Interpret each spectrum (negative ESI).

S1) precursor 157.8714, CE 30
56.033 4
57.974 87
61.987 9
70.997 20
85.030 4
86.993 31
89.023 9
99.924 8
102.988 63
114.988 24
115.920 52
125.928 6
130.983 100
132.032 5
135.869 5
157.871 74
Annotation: Likely inorganic or metal-containing ion. Estimated probability 0.80. The spectrum may be mixed. Retention 518 s.

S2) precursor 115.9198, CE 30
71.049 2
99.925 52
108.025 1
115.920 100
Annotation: Likely inorganic or metal-containing ion. A better scan would help confirm this. Estimated probability 0.78. Retention 519 s.

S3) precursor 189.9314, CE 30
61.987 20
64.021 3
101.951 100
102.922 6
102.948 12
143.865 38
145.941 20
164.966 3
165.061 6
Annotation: Likely inorganic or metal-containing ion. Estimated probability 0.80. Retention 520 s.

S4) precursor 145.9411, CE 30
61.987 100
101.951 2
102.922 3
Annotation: Likely inorganic or metal-containing ion. Estimated probability 0.80. The spectrum may be mixed. Retention 520 s.

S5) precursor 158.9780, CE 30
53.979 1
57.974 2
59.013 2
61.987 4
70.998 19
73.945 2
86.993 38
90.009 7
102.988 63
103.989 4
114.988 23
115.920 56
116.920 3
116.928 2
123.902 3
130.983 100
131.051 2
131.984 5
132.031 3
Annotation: Likely inorganic or metal-containing ion. Estimated probability 0.80. Retention 521 s.

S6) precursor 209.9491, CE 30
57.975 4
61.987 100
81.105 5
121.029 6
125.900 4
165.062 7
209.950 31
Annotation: Likely inorganic or metal-containing ion. A better scan would help confirm this. Estimated probability 0.78. Retention 521 s.

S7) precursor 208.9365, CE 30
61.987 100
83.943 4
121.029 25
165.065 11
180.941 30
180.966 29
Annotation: Likely inorganic or metal-containing ion. Estimated probability 0.80. Retention 521 s.

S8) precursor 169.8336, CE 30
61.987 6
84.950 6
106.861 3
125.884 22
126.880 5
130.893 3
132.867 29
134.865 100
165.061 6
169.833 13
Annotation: Likely inorganic or metal-containing ion. Estimated probability 0.80. Retention 521 s.

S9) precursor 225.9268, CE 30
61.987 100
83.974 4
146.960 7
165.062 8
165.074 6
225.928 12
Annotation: Likely inorganic or metal-containing ion. A better scan would help confirm this. Estimated probability 0.78. Retention 521 s.

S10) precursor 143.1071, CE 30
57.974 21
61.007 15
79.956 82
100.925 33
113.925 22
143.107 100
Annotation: Likely inorganic or metal-containing ion. A better scan would help confirm this. Estimated probability 0.78. Retention 521 s.

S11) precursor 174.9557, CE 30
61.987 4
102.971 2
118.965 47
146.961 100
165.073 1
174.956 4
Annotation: Likely inorganic or metal-containing ion. Estimated probability 0.80. Retention 522 s.

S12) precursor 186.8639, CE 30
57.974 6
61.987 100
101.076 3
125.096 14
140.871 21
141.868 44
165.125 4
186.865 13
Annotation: Likely inorganic or metal-containing ion. Estimated probability 0.80. Retention 522 s.

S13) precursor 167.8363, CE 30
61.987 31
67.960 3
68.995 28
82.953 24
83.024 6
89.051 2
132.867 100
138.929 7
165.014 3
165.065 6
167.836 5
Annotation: Likely inorganic or metal-containing ion. Estimated probability 0.80. Retention 523 s.

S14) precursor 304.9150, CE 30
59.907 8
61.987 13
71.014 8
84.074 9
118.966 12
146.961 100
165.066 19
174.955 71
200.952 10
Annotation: Likely inorganic or metal-containing ion. Estimated probability 0.80. Retention 523 s.

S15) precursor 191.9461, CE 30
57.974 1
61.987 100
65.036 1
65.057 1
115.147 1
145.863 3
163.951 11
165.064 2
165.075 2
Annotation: Likely inorganic or metal-containing ion. A better scan would help confirm this. Estimated probability 0.75. Retention 523 s.

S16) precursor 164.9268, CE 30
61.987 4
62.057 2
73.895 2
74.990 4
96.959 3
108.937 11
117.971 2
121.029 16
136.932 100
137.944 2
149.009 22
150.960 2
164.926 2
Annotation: Likely inorganic or metal-containing ion. Estimated probability 0.80. Retention 523 s.

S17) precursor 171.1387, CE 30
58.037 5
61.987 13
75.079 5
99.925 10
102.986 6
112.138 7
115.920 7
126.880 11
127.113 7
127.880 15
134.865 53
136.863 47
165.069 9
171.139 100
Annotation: Likely inorganic or metal-containing ion. Estimated probability 0.80. The spectrum may be mixed. Retention 524 s.

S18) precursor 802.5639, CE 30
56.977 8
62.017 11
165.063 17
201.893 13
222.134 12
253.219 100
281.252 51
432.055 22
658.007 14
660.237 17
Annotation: Ion formula C43H81NO10P-; adduct and structure open. A better scan would help confirm this. Retention 524 s.

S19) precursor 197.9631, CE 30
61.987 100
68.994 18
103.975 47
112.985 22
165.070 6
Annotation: Likely salt cluster ion: C2NO5F3Na-. Estimated probability 0.97. Retention 524 s.

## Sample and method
Source: Homo sapiens
Mass spectrometer: Thermo Q Exactive Orbitrap
Treatment: normoxia (control)
Time: 24 h
Method: negative mode, reversed phase
Material: cultured cells
Strain: 5637 bladder cancer cell line
Sample: sample source: 5637 cells
Data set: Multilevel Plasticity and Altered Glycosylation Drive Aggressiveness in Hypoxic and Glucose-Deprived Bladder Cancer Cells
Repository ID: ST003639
